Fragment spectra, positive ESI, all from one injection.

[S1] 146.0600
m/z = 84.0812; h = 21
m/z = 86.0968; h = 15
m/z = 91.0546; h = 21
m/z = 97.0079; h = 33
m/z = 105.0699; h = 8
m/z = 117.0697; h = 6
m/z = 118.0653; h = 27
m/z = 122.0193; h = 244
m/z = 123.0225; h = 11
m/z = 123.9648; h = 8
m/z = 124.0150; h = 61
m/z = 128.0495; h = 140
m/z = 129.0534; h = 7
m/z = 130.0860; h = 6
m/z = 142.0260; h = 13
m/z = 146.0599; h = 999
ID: Composition C9H8NO+; not identified further. Possibly formed in the source. Eluted at 139 s.

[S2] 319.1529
m/z = 51.9702; h = 42
m/z = 70.0657; h = 62
m/z = 72.0815; h = 82
m/z = 86.0968; h = 63
m/z = 120.0813; h = 66
m/z = 123.0440; h = 97; assignment = C7H7O2+ loss of C11H16O3
m/z = 145.0651; h = 82; assignment = C10H9O+ loss of C8H14O4
m/z = 147.0802; h = 192; assignment = C10H11O+ loss of C8H12O4
m/z = 149.0597; h = 999; assignment = C9H9O2+ loss of C9H14O3
m/z = 173.0964; h = 402; assignment = C12H13O+ loss of C6H10O4
m/z = 191.1067; h = 102; assignment = C12H15O2+ loss of C6H8O3
m/z = 220.1194; h = 60
m/z = 255.1026; h = 141; assignment = C16H15O3+ loss of C2H8O2
m/z = 277.1003; h = 67
ID: Tentative composition C18H23O5+. (p = 0.70). Eluted at 155 s.

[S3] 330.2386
m/z = 66.9340; h = 46
m/z = 70.0657; h = 73; assignment = C4H8N+
m/z = 72.0814; h = 518; assignment = C4H10N+
m/z = 84.0813; h = 52; assignment = C5H10N+
m/z = 86.0968; h = 999; assignment = C5H12N+
m/z = 115.1504; h = 47
m/z = 122.8482; h = 47
m/z = 129.1026; h = 56; assignment = C6H13N2O+
m/z = 137.1803; h = 46
m/z = 141.9068; h = 49
m/z = 185.1644; h = 624; assignment = C10H21N2O+ loss of C6H11NO3
m/z = 201.1236; h = 48; assignment = C9H17N2O3+ loss of C7H15NO
m/z = 213.1597; h = 245; assignment = C11H21N2O2+ loss of C5H11NO2
m/z = 217.1544; h = 63; assignment = C10H21N2O3+ loss of C6H11NO
m/z = 231.1701; h = 59; assignment = C11H23N2O3+ loss of C5H9NO
m/z = 240.1448; h = 62
m/z = 312.1425; h = 74
ID: Ion C16H32N3O4+, likely [M+H]+ of C16H31N3O4; structure open. (p = 0.98). Eluted at 145 s.
Ranked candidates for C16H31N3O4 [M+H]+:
Leu-Val-Val, CC(C)CC(N)C(=O)NC(C(=O)NC(C(=O)O)C(C)C)C(C)C (11%)
Ile-Val-Val, CCC(C)C(N)C(=O)NC(C(=O)NC(C(=O)O)C(C)C)C(C)C (5%)
Val-Ile-Val, CCC(C)C(NC(=O)C(N)C(C)C)C(=O)NC(C(=O)O)C(C)C (5%)
Val-Leu-Val, CC(C)CC(NC(=O)C(N)C(C)C)C(=O)NC(C(=O)O)C(C)C (3%)
other (76%)

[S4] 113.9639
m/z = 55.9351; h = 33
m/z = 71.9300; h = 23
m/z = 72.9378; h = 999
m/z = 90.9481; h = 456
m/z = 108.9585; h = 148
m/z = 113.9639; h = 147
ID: Likely iron adduct ion: FeC2H4NO+. (p = 0.97). Eluted at 149 s.

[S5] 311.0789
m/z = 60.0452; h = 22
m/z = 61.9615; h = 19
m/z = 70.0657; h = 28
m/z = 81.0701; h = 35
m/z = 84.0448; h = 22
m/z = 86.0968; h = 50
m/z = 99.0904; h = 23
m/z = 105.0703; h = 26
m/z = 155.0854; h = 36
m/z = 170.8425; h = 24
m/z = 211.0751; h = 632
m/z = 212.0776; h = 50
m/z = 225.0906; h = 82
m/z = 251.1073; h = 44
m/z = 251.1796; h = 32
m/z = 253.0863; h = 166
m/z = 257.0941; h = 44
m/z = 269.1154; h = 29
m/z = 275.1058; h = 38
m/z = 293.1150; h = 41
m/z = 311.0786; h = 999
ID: Small ions: 155.0854 C12H11+, 86.0968 C5H12N+, 81.0701 C6H9+. Formula candidates: C14H16ClN2O4+ (50% of fragment height). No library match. Eluted at 152 s.

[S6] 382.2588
m/z = 74.0606; h = 18; assignment = C3H8NO+
m/z = 82.0657; h = 20; assignment = C5H8N+
m/z = 91.0547; h = 71; assignment = C7H7+
m/z = 94.0655; h = 63; assignment = C6H8N+
m/z = 105.0702; h = 39; assignment = C8H9+
m/z = 116.0707; h = 16; assignment = C5H10NO2+
m/z = 117.0697; h = 17; assignment = C9H9+
m/z = 121.0649; h = 32; assignment = C8H9O+
m/z = 133.0648; h = 17; assignment = C9H9O+
m/z = 194.1537; h = 17; assignment = C12H20NO+ loss of C9H16O4
m/z = 208.1695; h = 23; assignment = C13H22NO+ loss of C8H14O4
m/z = 212.1640; h = 22; assignment = C12H22NO2+ loss of C9H14O3
m/z = 224.1643; h = 13; assignment = C13H22NO2+ loss of C8H14O3
m/z = 226.1798; h = 27; assignment = C13H24NO2+ loss of C8H12O3
m/z = 230.1746; h = 65; assignment = C12H24NO3+ loss of C9H12O2
m/z = 244.1901; h = 70; assignment = C13H26NO3+ loss of C8H10O2
m/z = 260.1860; h = 21; assignment = C13H26NO4+ loss of C8H10O
m/z = 310.2165; h = 19; assignment = C21H28NO+ loss of H8O4
m/z = 328.2265; h = 59; assignment = C21H30NO2+ loss of 3 H2O
m/z = 346.2376; h = 79; assignment = C21H32NO3+ loss of 2 H2O
m/z = 364.2474; h = 147
m/z = 382.2584; h = 999; assignment = precursor
ID: Ion C21H36NO5+, likely [M+H]+ of C21H35NO5; structure open. (p = 0.98). Eluted at 160 s.

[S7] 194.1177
m/z = 56.9655; h = 32
m/z = 58.0659; h = 189; assignment = C3H8N+ loss of C8H8O2
m/z = 63.0028; h = 19
m/z = 100.1150; h = 20
m/z = 105.0706; h = 27; assignment = C8H9+ loss of C3H7NO2
m/z = 107.0495; h = 56; assignment = C7H7O+ loss of C4H9NO
m/z = 117.0698; h = 23
m/z = 117.9583; h = 20
m/z = 123.0915; h = 70
m/z = 131.0854; h = 49; assignment = C10H11+ loss of CH5NO2
m/z = 133.1006; h = 52; assignment = C10H13+ loss of CH3NO2
m/z = 135.0440; h = 635; assignment = C8H7O2+ loss of C3H9N
m/z = 135.0800; h = 36; assignment = C9H11O+ loss of C2H5NO
m/z = 136.0471; h = 29
m/z = 149.0949; h = 27
m/z = 167.1056; h = 21
m/z = 177.0908; h = 67; assignment = C11H13O2+ loss of NH3
m/z = 191.1082; h = 26
m/z = 194.1174; h = 999; assignment = precursor
ID: [M]+ of C11H16NO2; best candidate, uncertain: (4-carboxyphenyl)methyl-trimethylazanium, C[N+](C)(C)Cc1ccc(C(=O)O)cc1. (p = 0.54). Eluted at 156 s.
Ranked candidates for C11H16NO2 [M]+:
(4-carboxyphenyl)methyl-trimethylazanium, C[N+](C)(C)Cc1ccc(C(=O)O)cc1 (54%)
(3-carboxyphenyl)methyl-trimethylazanium, C[N+](C)(C)Cc1cccc(C(=O)O)c1 (6%)
other (40%)

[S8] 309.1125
m/z = 166.0862; h = 36
m/z = 183.0804; h = 37
m/z = 183.1127; h = 93
m/z = 207.0796; h = 30
m/z = 211.0751; h = 999; assignment = C14H11O2+ loss of C5H6O2
m/z = 212.0782; h = 56
m/z = 223.0749; h = 51; assignment = C15H11O2+ loss of C4H6O2
m/z = 225.0907; h = 385; assignment = C15H13O2+ loss of C4H4O2
m/z = 226.0941; h = 33
m/z = 245.0949; h = 47
m/z = 249.0907; h = 86; assignment = C17H13O2+ loss of C2H4O2
m/z = 263.1060; h = 190; assignment = C18H15O2+ loss of CH2O2
m/z = 267.1016; h = 30
m/z = 273.0906; h = 37
m/z = 291.1004; h = 133
m/z = 292.1033; h = 27
m/z = 309.1122; h = 74; assignment = precursor
ID: Ion C19H17O4+, likely [M+H]+ of C19H16O4; structure open. (p = 0.85). Eluted at 166 s.
Ranked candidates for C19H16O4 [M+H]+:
O=C1C=Cc2ccc(O)c(c2)-c2cc(ccc2O)CCC(=O)C1 (in silico) (13%)
O=C1C=CC(=O)Cc2ccc(O)c(c2)-c2cc(ccc2O)CC1 (in silico) (4%)
other (83%)

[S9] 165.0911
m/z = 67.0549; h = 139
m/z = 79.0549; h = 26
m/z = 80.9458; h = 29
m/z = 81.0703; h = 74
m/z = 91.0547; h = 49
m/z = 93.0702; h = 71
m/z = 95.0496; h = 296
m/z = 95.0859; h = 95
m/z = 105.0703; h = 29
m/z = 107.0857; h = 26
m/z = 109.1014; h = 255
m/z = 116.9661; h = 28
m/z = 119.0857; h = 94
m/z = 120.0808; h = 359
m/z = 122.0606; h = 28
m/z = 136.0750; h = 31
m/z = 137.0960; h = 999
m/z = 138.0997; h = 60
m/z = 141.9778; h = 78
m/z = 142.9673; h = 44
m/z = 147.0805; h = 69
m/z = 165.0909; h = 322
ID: Losses from the precursor: CO to 137.0960. Small ions: 137.0960 C9H13O+, 120.0808 C8H10N+, 119.0857 C9H11+, 109.1014 C8H13+, 95.0859 C7H11+, 95.0496 C6H7O+, 93.0702 C7H9+, 81.0703 C6H9+. No formula scored well. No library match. Eluted at 151 s.

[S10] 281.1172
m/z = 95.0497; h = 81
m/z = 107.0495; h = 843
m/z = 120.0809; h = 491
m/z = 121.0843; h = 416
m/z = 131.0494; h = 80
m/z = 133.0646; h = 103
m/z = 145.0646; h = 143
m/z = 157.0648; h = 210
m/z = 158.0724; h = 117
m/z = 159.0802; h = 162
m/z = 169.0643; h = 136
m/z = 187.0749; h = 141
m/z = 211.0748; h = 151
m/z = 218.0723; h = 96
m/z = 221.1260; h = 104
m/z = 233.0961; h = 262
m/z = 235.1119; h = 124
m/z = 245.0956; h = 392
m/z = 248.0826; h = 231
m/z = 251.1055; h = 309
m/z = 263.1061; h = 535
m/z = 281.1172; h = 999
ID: Losses from the precursor: H2O to 263.1061, 2 H2O to 245.0956, CH2O2 to 235.1119. Small ions: 159.0802 C11H11O+, 145.0646 C10H9O+, 120.0809 C8H10N+, 107.0495 C7H7O+, 95.0497 C6H7O+. No formula scored well. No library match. Eluted at 159 s.

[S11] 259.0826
m/z = 52.9591; h = 39
m/z = 188.0818; h = 124; assignment = C10H10N3O+ loss of C2HNO2
m/z = 232.0712; h = 193; assignment = C11H10N3O3+ loss of HCN
m/z = 247.2136; h = 51
m/z = 259.0822; h = 999; assignment = precursor
ID: Ion C12H11N4O3+, likely [M+H]+ of C12H10N4O3; structure open. This scan alone may not settle the call. (p = 0.91). Eluted at 139 s.
Ranked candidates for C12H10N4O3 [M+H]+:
8-methoxy-7-methyl-1H-benzo[g]pteridine-2,4-dione, COc1cc2nc3[nH]c(=O)[nH]c(=O)c3nc2cc1C (9%)
11-hydroxylumichrome, Cc1cc2nc3[nH]c(=O)[nH]c(=O)c3nc2cc1CO (6%)
other (85%)

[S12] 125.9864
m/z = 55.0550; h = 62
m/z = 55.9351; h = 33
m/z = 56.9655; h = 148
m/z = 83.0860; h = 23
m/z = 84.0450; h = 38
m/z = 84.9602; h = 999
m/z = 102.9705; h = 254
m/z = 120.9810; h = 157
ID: Likely calcium adduct ion: CaC3H4NO2+. (p = 0.65). Eluted at 163 s.

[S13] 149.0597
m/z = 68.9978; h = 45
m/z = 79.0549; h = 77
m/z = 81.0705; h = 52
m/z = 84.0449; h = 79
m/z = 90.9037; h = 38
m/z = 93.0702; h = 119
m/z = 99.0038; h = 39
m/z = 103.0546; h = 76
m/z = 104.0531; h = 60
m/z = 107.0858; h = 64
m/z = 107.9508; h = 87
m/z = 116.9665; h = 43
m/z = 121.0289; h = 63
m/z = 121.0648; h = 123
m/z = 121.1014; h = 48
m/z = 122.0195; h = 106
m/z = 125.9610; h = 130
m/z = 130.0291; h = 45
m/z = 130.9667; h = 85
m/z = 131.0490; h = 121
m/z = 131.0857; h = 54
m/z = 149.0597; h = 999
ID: Composition C9H9O2+; not identified further. Eluted at 154 s.

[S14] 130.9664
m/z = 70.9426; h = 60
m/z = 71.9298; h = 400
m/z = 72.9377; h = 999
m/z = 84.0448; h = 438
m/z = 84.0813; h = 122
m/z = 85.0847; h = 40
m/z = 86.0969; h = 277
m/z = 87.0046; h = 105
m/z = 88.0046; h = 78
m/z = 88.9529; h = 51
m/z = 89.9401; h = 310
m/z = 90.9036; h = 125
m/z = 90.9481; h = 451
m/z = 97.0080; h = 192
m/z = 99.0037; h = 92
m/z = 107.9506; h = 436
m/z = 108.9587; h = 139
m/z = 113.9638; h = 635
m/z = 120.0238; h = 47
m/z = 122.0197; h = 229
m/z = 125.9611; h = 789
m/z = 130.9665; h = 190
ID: Reads as inorganic or metal-containing ion. (p = 0.80). Eluted at 143 s.

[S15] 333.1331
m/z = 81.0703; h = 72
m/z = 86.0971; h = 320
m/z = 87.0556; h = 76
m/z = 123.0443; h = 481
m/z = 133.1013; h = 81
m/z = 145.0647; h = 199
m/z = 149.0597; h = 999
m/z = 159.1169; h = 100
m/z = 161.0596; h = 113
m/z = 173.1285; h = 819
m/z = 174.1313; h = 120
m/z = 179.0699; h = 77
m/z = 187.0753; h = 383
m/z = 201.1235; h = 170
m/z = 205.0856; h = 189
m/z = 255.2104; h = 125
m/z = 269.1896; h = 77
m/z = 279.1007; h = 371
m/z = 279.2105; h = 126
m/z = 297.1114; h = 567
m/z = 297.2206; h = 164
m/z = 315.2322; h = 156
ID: Losses from the precursor: 2 H2O to 297.1114, C6H10O4 to 187.0753. Small ions: 173.1285 C8H17N2O2+, 159.1169 C12H15+, 133.1013 C10H13+, 123.0443 C7H7O2+, 87.0556 C3H7N2O+, 81.0703 C6H9+. No formula scored well. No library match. Eluted at 158 s.

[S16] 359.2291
m/z = 63.9659; h = 41
m/z = 70.0658; h = 76; assignment = C4H8N+
m/z = 72.0815; h = 63; assignment = C4H10N+
m/z = 84.0813; h = 78; assignment = C5H10N+
m/z = 86.0969; h = 929; assignment = C5H12N+
m/z = 87.0558; h = 75; assignment = C3H7N2O+
m/z = 104.0530; h = 39
m/z = 129.1025; h = 74; assignment = C6H13N2O+
m/z = 132.1020; h = 91; assignment = C6H14NO2+
m/z = 141.1022; h = 155; assignment = C7H13N2O+
m/z = 155.1176; h = 282; assignment = C8H15N2O+
m/z = 156.1202; h = 35
m/z = 166.0859; h = 62; assignment = C9H12NO2+ loss of C7H19N3O3
m/z = 173.1300; h = 41
m/z = 183.1125; h = 216; assignment = C9H15N2O2+ loss of C7H16N2O3
m/z = 200.1390; h = 999; assignment = C9H18N3O2+ loss of C7H13NO3
m/z = 201.1426; h = 47
m/z = 208.0050; h = 41
m/z = 228.1345; h = 139; assignment = C10H18N3O3+ loss of C6H13NO2
m/z = 229.1554; h = 81; assignment = C11H21N2O3+ loss of C5H10N2O2
m/z = 245.1845; h = 60
m/z = 325.1744; h = 55
ID: [M+H]+ of C16H30N4O5; a weak lead is Asn-Ile-Leu, CCC(C)C(NC(=O)C(N)CC(N)=O)C(=O)NC(CC(C)C)C(=O)O or something close to it. Likely class: Polypeptides. (p = 0.52). Eluted at 157 s.

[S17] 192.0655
m/z = 71.0863; h = 33
m/z = 105.0700; h = 42; assignment = C8H9+ loss of C2HNO3
m/z = 123.0919; h = 159
m/z = 133.0645; h = 75; assignment = C9H9O+ loss of CHNO2
m/z = 145.1016; h = 30
m/z = 146.0599; h = 999; assignment = C9H8NO+ loss of CH2O2
m/z = 147.0631; h = 50
m/z = 174.0547; h = 85; assignment = C10H8NO2+ loss of H2O
m/z = 180.1894; h = 27
m/z = 192.0647; h = 39; assignment = precursor
ID: [M+H]+ of C10H9NO3, probably (2-oxo-2,3-dihydro-1H-indol-3-yl)acetic acid, O=C(O)CC1C(O)=Nc2ccccc21. Likely class: Indoles and derivatives. (p = 0.75). Eluted at 140 s.
Ranked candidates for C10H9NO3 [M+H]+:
(2-oxo-2,3-dihydro-1H-indol-3-yl)acetic acid, O=C(O)CC1C(O)=Nc2ccccc21 (75%)
4-hydroxy-1,2-dihydroquinoline-2-carboxylic acid, O=C(O)C1C=C(O)c2ccccc2N1 (3%)
other (22%)

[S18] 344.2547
m/z = 55.0550; h = 20
m/z = 70.0660; h = 29
m/z = 72.0814; h = 452; assignment = C4H10N+
m/z = 86.0969; h = 999; assignment = C5H12N+
m/z = 87.1001; h = 28
m/z = 132.0318; h = 21
m/z = 170.0813; h = 54; assignment = C8H12NO3+ loss of C9H22N2O
m/z = 185.1647; h = 766; assignment = C10H21N2O+ loss of C7H13NO3
m/z = 186.1682; h = 46
m/z = 188.0911; h = 69; assignment = C8H14NO4+ loss of C9H20N2
m/z = 199.1802; h = 24
m/z = 211.0766; h = 25
m/z = 213.1595; h = 191; assignment = C11H21N2O2+ loss of C6H13NO2
m/z = 245.1859; h = 69; assignment = C12H25N2O3+ loss of C5H9NO
m/z = 326.1583; h = 77
ID: [M+H]+ of C17H33N3O4; a weak lead is Val-Leu-Ile, CCC(C)C(NC(=O)C(CC(C)C)NC(=O)C(N)C(C)C)C(=O)O or something close to it. Likely class: Polypeptides. (p = 0.52). Eluted at 167 s.
Ranked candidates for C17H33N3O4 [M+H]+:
Val-Ile-Ile, CCC(C)C(NC(=O)C(NC(=O)C(N)C(C)C)C(C)CC)C(=O)O (6%)
Val-Ile-Leu, CCC(C)C(NC(=O)C(N)C(C)C)C(=O)NC(CC(C)C)C(=O)O (4%)
Val-Leu-Ile, CCC(C)C(NC(=O)C(CC(C)C)NC(=O)C(N)C(C)C)C(=O)O (3%)
other (87%)

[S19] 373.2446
m/z = 50.9379; h = 30
m/z = 65.8934; h = 30
m/z = 70.0657; h = 48; assignment = C4H8N+
m/z = 72.0813; h = 72; assignment = C4H10N+
m/z = 83.0610; h = 98; assignment = C4H7N2+
m/z = 84.0450; h = 109; assignment = C4H6NO+
m/z = 84.0814; h = 88; assignment = C5H10N+
m/z = 86.0969; h = 999; assignment = C5H12N+
m/z = 101.0713; h = 56; assignment = C4H9N2O+
m/z = 108.8919; h = 32
m/z = 129.0659; h = 148; assignment = C5H9N2O2+
m/z = 129.1024; h = 109; assignment = C6H13N2O+
m/z = 132.1018; h = 516; assignment = C6H14NO2+
m/z = 169.1334; h = 60; assignment = C9H17N2O+
m/z = 196.1444; h = 575; assignment = C10H18N3O+ loss of C7H15NO4
m/z = 197.1285; h = 412; assignment = C10H17N2O2+ loss of C7H16N2O3
m/z = 214.1548; h = 239; assignment = C10H20N3O2+ loss of C7H13NO3
m/z = 224.1391; h = 151; assignment = C11H18N3O2+ loss of C6H15NO3
m/z = 242.1510; h = 48; assignment = C11H20N3O3+ loss of C6H13NO2
m/z = 242.1844; h = 47
m/z = 355.2322; h = 213
ID: [M+H]+ of C17H32N4O5; a weak lead is Gln-Leu-Ile, CCC(C)C(NC(=O)C(CC(C)C)NC(=O)C(N)CCC(N)=O)C(=O)O or something close to it. (p = 0.52). Eluted at 151 s.
Ranked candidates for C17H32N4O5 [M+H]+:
Gln-Ile-Leu, CCC(C)C(NC(=O)C(N)CCC(N)=O)C(=O)NC(CC(C)C)C(=O)O (8%)
Gln-Leu-Ile, CCC(C)C(NC(=O)C(CC(C)C)NC(=O)C(N)CCC(N)=O)C(=O)O (5%)
Gln-Leu-Leu, CC(C)CC(NC(=O)C(CC(C)C)NC(=O)C(N)CCC(N)=O)C(=O)O (5%)
other (82%)

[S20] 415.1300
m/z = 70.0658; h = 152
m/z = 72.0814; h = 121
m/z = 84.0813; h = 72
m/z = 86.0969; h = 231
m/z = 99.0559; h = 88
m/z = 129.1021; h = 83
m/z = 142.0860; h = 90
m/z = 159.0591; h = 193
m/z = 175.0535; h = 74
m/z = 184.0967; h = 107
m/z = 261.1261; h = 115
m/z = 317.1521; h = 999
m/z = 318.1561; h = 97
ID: Composition C14H28N2O8PS+; not identified further. Eluted at 141 s.

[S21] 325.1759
m/z = 55.0549; h = 31
m/z = 70.0657; h = 47; assignment = C4H8N+
m/z = 72.0813; h = 32
m/z = 84.0812; h = 458; assignment = C5H10N+
m/z = 86.0967; h = 44; assignment = C5H12N+
m/z = 101.0602; h = 107; assignment = C5H9O2+
m/z = 112.0759; h = 747; assignment = C6H10NO+
m/z = 126.0913; h = 53; assignment = C7H12NO+ loss of C9H13NO4
m/z = 129.1019; h = 38
m/z = 130.0862; h = 999; assignment = C6H12NO2+ loss of C10H13NO3
m/z = 131.0897; h = 29
m/z = 136.0759; h = 37
m/z = 140.0705; h = 546; assignment = C7H10NO2+ loss of C9H15NO3
m/z = 163.0861; h = 121; assignment = C9H11N2O+ loss of C7H14O4
m/z = 180.1016; h = 36
m/z = 181.0969; h = 873; assignment = C9H13N2O2+ loss of C7H12O3
m/z = 182.1007; h = 153
m/z = 207.1126; h = 34
m/z = 225.1238; h = 52; assignment = C11H17N2O3+ loss of C5H8O2
m/z = 286.8930; h = 32
m/z = 307.1656; h = 135; assignment = C16H23N2O4+ loss of H2O
m/z = 325.1749; h = 418; assignment = precursor
ID: Tentative composition C16H25N2O5+. (p = 0.63). Eluted at 144 s.

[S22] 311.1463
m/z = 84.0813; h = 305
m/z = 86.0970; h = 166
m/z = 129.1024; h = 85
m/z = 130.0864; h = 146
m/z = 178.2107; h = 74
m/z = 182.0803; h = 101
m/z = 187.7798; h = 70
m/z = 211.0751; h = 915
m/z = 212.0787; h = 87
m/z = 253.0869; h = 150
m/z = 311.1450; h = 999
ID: Tentative composition C12H19N6O4+. This ion alone may not settle the call. Eluted at 144 s.

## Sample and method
Source: Rattus norvegicus
MS platform: Q Exactive
Preparation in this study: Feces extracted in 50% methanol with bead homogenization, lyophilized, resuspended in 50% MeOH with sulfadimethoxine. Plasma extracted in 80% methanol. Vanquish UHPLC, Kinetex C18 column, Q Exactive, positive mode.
Strain: Sprague Dawley
Material: feces
Treatment: control diet
Time: time point 2
Extract: methanol-water methanol-water (1:1)
Method: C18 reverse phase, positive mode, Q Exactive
Latitude and longitude as deposited: 42.06 N, 87.67 W
Study: ONR Primary - Stool and Plasma
